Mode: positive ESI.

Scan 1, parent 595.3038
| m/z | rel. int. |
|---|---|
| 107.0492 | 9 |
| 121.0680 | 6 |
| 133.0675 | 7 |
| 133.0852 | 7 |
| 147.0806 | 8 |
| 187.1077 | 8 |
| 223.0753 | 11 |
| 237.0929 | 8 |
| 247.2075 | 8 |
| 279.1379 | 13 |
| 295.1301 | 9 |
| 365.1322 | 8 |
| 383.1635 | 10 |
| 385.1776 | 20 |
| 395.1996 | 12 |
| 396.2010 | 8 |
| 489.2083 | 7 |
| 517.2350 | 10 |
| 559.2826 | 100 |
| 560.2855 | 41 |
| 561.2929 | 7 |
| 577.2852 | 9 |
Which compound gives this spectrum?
Best ion formula, uncertain: C38H43O6+. This scan alone may not settle the call. Retention 407 s.
Assigned peaks: 107.0492 C7H7O+; 147.0806 C10H11O+; 223.0753 C15H11O2+; 279.1379 C19H19O2+; 383.1635 C26H23O3+; 385.1776 C26H25O3+; 395.1996 C28H27O2+; 517.2350 C35H33O4+ loss of C3H10O2; 559.2826 C38H39O4+ loss of 2 H2O

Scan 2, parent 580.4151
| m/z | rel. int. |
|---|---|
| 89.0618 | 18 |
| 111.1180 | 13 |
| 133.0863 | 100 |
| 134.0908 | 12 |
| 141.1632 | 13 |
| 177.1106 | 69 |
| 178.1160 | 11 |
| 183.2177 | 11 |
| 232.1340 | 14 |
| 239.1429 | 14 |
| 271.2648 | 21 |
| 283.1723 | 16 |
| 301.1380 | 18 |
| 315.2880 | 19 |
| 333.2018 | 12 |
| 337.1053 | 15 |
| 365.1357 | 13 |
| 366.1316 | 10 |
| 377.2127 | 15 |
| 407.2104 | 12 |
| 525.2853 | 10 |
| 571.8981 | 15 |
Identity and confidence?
Low-mass fragments fit 141.1632 C10H21+, 133.0863 C6H13O3+. Often a marker: 133.0863 (polyethylene glycol unit); isomers are possible. Retention 437 s.

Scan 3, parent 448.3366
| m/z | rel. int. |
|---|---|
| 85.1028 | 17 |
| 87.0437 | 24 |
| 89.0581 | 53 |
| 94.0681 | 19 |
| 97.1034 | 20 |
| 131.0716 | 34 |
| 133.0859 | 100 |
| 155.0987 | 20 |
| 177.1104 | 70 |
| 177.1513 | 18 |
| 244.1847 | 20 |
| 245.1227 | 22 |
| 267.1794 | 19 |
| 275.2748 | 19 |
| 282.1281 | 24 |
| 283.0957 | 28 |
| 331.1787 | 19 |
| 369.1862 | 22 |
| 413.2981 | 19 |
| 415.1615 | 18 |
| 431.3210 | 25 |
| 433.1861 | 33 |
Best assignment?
Mass differences fit H2O + NH3 to 413.2981. Low-mass fragments fit 133.0859 C6H13O3+, 87.0437 C4H7O2+. Often a marker: 133.0859 (polyethylene glycol unit); isomers are possible. Retention 437 s.

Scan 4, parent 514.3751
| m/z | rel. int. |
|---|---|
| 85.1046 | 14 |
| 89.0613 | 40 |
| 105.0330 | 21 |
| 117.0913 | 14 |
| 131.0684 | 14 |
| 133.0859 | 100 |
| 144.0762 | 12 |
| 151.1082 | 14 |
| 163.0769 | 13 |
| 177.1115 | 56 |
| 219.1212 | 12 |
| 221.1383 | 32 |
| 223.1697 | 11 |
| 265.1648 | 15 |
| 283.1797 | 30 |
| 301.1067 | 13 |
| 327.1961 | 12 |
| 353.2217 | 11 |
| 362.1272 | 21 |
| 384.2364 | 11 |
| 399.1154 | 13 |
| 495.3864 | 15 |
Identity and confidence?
Low-mass fragments fit 144.0762 C5H10N3O2+, 133.0859 C6H13O3+, 117.0913 C6H13O2+. Often a marker: 133.0859 (polyethylene glycol unit); isomers are possible. Retention 434 s.

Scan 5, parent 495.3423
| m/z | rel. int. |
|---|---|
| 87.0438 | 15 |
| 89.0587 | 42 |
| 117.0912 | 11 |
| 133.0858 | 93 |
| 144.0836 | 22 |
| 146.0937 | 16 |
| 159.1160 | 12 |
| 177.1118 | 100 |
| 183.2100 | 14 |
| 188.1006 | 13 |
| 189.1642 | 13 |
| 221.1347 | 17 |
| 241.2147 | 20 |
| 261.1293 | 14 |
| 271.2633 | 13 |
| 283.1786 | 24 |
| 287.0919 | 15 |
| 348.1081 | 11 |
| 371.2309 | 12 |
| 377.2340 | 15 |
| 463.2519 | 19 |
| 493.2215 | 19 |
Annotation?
Low-mass fragments fit 159.1160 C12H15+, 133.0858 C6H13O3+, 117.0912 C6H13O2+, 89.0587 C4H9O2+, 87.0438 C4H7O2+. Often a marker: 133.0858 (polyethylene glycol unit), 89.0587 (polyethylene glycol unit); isomers are possible. Retention 437 s.

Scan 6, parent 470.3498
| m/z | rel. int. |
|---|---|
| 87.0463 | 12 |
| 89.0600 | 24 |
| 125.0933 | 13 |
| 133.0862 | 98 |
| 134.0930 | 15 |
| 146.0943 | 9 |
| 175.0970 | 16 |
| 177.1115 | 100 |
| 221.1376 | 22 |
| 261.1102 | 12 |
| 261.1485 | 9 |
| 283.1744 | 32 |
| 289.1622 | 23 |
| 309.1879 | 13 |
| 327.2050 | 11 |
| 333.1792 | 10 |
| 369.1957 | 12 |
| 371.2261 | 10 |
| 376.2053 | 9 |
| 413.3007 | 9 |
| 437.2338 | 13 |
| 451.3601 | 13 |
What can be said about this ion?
Low-mass fragments fit 133.0862 C6H13O3+, 89.0600 C4H9O2+. Often a marker: 133.0862 (polyethylene glycol unit), 89.0600 (polyethylene glycol unit); isomers are possible. Retention 438 s.

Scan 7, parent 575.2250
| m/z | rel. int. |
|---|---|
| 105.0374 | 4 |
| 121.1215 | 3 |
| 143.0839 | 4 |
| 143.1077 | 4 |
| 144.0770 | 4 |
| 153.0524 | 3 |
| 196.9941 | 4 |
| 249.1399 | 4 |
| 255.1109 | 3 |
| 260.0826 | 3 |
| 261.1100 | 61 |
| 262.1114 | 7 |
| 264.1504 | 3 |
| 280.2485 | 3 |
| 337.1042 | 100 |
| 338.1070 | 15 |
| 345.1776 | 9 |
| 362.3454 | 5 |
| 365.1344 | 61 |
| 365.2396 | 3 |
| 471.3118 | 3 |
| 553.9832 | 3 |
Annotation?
Likely formula C31H36O9 ([M+Na]+, ion C31H36NaO9+). Retention 402 s.
Assigned peaks: 337.1042 C18H18NaO5+; 365.1344 C20H22NaO5+

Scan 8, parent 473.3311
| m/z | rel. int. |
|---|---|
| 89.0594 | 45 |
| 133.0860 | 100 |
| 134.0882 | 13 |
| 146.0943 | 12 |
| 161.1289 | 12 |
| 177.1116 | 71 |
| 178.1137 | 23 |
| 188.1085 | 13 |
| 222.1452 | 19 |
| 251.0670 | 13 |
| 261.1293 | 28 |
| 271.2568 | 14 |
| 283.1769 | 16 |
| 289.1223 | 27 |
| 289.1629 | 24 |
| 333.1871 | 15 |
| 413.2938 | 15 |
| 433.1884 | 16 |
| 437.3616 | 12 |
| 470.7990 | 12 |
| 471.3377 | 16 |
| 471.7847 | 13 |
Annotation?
Low-mass fragments fit 133.0860 C6H13O3+, 89.0594 C4H9O2+. Often a marker: 133.0860 (polyethylene glycol unit), 89.0594 (polyethylene glycol unit); isomers are possible. Retention 437 s.

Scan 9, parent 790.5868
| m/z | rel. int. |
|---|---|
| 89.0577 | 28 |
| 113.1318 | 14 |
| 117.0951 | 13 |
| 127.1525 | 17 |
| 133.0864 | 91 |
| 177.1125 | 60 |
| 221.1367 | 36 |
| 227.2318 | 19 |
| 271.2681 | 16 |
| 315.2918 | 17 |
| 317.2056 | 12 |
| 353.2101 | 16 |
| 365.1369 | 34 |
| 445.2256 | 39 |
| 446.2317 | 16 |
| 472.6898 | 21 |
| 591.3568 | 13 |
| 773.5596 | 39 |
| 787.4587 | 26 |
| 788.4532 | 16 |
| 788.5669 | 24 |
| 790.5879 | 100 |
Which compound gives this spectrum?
Best ion formula, uncertain: C39H84NO14+. This scan alone may not settle the call. Retention 434 s.

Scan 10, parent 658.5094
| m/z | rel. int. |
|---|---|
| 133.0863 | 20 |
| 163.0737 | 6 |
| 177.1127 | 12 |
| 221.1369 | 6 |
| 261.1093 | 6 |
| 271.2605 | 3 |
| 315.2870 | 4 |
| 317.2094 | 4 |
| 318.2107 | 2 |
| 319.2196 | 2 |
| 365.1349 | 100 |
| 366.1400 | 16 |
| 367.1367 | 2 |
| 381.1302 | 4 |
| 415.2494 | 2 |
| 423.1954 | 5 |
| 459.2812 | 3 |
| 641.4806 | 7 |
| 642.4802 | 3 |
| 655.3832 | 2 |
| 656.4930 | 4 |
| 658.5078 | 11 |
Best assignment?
Ion formula C33H72NO11+; adduct and structure open. This scan alone may not settle the call. Some main peaks are unassigned, so the spectrum may be mixed. Retention 438 s.

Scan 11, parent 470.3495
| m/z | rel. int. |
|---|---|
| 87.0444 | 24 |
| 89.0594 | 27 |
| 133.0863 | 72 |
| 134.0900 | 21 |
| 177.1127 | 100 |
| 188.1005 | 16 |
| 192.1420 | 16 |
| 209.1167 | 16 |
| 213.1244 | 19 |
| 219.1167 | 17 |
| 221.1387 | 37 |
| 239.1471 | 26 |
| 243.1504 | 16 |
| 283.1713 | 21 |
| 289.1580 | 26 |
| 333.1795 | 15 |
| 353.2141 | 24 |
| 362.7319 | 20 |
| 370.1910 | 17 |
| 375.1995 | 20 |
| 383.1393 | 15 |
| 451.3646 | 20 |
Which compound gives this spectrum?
Low-mass fragments fit 133.0863 C6H13O3+, 89.0594 C4H9O2+, 87.0444 C4H7O2+. Often a marker: 133.0863 (polyethylene glycol unit), 89.0594 (polyethylene glycol unit); isomers are possible. Retention 434 s.

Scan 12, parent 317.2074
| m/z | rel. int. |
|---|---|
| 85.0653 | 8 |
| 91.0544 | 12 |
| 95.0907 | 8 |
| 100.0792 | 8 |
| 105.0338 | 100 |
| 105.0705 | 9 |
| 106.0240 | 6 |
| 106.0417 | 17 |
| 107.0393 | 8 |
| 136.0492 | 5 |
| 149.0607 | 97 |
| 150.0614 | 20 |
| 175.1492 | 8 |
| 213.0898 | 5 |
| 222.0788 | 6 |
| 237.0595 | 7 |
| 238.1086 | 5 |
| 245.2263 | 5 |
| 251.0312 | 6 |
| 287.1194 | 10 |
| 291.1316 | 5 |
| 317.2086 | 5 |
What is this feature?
A weak lead: FA 18:3;O, C18H30O3, [M+Na]+. Another ion of the same compound would help confirm this. Retention 423 s.
Assigned peaks: 85.0653 C5H9O+; 91.0544 C7H7+; 105.0338 C7H5O+; 105.0705 C8H9+; 106.0417 C7H6O+•; 317.2086 C18H30NaO3+ (precursor)

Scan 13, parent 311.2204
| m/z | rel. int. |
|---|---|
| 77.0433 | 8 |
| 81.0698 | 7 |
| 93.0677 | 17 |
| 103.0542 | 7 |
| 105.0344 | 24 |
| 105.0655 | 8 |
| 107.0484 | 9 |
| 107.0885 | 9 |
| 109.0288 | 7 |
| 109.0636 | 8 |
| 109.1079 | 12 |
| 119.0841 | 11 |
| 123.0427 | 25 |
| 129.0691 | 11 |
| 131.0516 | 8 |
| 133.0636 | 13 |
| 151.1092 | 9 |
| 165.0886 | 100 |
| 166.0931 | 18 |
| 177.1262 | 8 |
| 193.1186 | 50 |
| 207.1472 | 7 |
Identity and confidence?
Best ion formula, uncertain: C18H31O4+. Some main peaks are unassigned, so the spectrum may be mixed. Retention 406 s.

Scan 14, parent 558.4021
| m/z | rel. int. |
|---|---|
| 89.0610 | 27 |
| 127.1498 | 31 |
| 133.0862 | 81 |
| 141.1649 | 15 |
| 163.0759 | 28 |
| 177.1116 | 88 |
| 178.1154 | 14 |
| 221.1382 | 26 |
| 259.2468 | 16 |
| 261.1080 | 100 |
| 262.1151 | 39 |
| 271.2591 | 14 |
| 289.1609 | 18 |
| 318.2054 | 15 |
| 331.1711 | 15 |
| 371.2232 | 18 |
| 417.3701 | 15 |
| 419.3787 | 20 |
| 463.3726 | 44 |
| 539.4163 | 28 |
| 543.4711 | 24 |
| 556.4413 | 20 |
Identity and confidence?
Low-mass fragments fit 133.0862 C6H13O3+. Often a marker: 133.0862 (polyethylene glycol unit); isomers are possible. Retention 434 s.

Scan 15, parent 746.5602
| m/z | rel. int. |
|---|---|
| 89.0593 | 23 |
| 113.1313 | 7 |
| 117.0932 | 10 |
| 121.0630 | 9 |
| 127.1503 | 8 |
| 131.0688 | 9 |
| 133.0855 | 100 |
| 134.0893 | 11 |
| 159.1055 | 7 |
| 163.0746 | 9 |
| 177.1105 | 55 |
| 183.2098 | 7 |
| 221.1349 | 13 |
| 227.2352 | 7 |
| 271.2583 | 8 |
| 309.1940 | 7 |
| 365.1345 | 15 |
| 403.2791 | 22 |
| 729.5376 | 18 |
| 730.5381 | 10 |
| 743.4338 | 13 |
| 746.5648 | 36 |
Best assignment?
Likely formula C37H76O13 ([M+NH4]+, ion C37H80NO13+). Class: Organooxygen compounds. Retention 435 s.
Assigned peaks: 89.0593 C4H9O2+; 113.1313 C8H17+; 133.0855 C6H13O3+; 163.0746 C10H11O2+; 183.2098 C13H27+; 227.2352 C15H31O+; 729.5376 C37H77O13+ loss of NH3; 746.5648 C37H80NO13+ (precursor)
Candidates for C37H76O13 [M+NH4]+, with the chance of each: CCCCCCCCCCCCCOCCOCCOCCOCCOCCOCCOCCOCCOCCOCCOCCOCCO: 29%; CC(C)CCCCCCCCCCOCCOCCOCCOCCOCCOCCOCCOCCOCCOCCOCCOCCO: 10%; other: 61%

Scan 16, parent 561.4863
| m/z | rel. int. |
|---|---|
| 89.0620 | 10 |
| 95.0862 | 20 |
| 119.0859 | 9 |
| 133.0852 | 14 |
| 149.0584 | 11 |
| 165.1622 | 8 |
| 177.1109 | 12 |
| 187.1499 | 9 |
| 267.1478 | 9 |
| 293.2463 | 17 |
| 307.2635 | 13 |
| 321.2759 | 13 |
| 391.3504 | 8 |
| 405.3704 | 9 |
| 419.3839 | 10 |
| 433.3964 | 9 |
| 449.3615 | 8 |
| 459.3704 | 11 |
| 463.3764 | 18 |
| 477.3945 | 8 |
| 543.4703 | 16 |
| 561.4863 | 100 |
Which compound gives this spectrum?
Best ion formula, uncertain: C36H65O4+. This scan alone may not settle the call. Retention 432 s.

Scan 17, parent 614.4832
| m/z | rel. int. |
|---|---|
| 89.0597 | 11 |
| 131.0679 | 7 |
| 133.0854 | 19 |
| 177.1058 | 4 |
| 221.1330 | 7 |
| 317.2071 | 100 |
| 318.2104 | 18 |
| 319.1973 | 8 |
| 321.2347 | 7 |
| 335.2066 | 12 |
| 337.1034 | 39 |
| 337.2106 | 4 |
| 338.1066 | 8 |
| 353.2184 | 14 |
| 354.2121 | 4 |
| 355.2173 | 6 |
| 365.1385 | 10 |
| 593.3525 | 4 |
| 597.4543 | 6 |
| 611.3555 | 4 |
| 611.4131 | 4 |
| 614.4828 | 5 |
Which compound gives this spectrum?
Best ion formula, uncertain: C31H68NO10+. This scan alone may not settle the call. Some main peaks are unassigned, so the spectrum may be mixed. Retention 437 s.

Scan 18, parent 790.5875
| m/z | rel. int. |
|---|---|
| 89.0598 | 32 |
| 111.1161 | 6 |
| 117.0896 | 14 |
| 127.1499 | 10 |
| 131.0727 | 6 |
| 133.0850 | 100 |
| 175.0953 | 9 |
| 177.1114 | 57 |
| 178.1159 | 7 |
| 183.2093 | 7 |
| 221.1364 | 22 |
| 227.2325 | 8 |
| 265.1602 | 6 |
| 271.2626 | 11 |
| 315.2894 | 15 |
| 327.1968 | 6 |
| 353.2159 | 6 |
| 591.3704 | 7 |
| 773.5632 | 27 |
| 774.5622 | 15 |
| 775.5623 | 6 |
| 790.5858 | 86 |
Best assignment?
Best ion formula, uncertain: C39H84NO14+. Retention 438 s.
Assigned peaks: 89.0598 C4H9O2+; 111.1161 C8H15+; 133.0850 C6H13O3+; 175.0953 C8H15O4+; 177.1114 C8H17O4+; 183.2093 C13H27+; 271.2626 C17H35O2+; 315.2894 C19H39O3+; 353.2159 C16H33O8+; 773.5632 C39H81O14+ loss of NH3; 790.5858 C39H84NO14+ (precursor)
Candidates for C39H80O14 [M+NH4]+, with the chance of each: CCCCCCCCCCCCCOCCOCCOCCOCCOCCOCCOCCOCCOCCOCCOCCOCCOCCO: 22%; CC(C)CCCCCCCCCCOCCOCCOCCOCCOCCOCCOCCOCCOCCOCCOCCOCCOCCO: 4%; other: 74%

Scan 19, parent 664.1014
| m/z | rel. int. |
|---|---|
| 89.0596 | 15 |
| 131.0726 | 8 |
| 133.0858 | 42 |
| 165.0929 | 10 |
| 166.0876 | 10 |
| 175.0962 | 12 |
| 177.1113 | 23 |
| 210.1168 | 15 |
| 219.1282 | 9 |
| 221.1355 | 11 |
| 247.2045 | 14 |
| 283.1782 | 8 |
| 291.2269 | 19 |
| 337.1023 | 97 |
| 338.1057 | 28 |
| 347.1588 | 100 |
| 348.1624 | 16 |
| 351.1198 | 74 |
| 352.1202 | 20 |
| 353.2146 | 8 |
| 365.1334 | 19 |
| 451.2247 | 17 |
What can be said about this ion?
Low-mass fragments fit 133.0858 C6H13O3+, 89.0596 C4H9O2+. Often a marker: 133.0858 (polyethylene glycol unit), 89.0596 (polyethylene glycol unit); isomers are possible. Retention 409 s.

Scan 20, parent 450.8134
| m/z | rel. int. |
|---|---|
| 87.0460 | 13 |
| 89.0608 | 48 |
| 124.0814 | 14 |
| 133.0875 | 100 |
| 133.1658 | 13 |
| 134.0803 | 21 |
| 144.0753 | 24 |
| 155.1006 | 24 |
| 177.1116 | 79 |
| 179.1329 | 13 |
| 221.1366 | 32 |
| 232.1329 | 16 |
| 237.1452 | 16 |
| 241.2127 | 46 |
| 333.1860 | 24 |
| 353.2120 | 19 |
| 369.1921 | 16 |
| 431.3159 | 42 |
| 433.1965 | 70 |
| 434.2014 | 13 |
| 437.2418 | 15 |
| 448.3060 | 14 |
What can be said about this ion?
Low-mass fragments fit 134.0803 C5H12NO3+. Retention 438 s.

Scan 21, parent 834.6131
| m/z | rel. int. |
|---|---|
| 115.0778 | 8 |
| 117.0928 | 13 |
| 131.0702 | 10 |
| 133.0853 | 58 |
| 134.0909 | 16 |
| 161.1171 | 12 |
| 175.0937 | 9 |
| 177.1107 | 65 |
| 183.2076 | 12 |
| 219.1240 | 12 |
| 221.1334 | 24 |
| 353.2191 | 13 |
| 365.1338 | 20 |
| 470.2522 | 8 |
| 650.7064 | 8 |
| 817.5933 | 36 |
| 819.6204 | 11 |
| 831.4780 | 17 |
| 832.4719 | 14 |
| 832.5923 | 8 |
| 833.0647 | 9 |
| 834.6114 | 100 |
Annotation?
Best ion formula, uncertain: C41H88NO15+. This scan alone may not settle the call. Retention 432 s.

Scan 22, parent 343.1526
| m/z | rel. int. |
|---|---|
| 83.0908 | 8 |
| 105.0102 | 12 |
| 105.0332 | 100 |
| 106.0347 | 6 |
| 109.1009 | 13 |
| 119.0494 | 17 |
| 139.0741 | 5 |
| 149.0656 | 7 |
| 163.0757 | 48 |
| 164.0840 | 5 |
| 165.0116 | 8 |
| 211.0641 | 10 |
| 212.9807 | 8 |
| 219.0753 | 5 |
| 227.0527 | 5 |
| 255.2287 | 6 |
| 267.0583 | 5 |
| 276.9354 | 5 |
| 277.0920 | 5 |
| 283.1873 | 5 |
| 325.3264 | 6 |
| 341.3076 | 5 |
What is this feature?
[M+H]+ of C20H22O5; probably Di(propylene glycol) dibenzoate, CC(COCC(C)OC(=O)c1ccccc1)OC(=O)c1ccccc1 or a near isomer. Retention 406 s.
Assigned peaks: 105.0332 C7H5O+; 109.1009 C8H13+; 119.0494 C8H7O+; 139.0741 C8H11O2+; 163.0757 C10H11O2+ loss of C10H12O3
Candidates for C20H22O5 [M+H]+, with the chance of each: Di(propylene glycol) dibenzoate, CC(COCC(C)OC(=O)c1ccccc1)OC(=O)c1ccccc1: 43%; 3-(2-benzoyloxypropoxy)propyl benzoate, CC(COCCCOC(=O)c1ccccc1)OC(=O)c1ccccc1: 11%; 2-(2-benzoyloxypropoxy)propyl benzoate, CC(COC(=O)c1ccccc1)OCC(C)OC(=O)c1ccccc1: 8%; other: 38%

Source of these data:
Sample origin: Homo sapiens
Mass spectrometer: maXis
Study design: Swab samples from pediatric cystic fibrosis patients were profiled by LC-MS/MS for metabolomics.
Clinical group: pediatric cystic fibrosis
Method: maXis LC-MS/MS
Dataset: Pediatric CF samples
Tags: Cystic fibrosis, pediatric
MassIVE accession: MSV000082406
